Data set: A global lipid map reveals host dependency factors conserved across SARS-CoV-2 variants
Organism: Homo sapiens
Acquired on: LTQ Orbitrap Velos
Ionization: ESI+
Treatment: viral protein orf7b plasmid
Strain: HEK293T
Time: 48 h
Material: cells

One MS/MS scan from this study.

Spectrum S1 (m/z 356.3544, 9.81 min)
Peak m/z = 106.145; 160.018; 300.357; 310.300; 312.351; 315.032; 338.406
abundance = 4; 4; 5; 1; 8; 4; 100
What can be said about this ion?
The ion is C22H46NO2+. This scan alone may not settle the call. Much of the strong signal is not assigned to this ion.
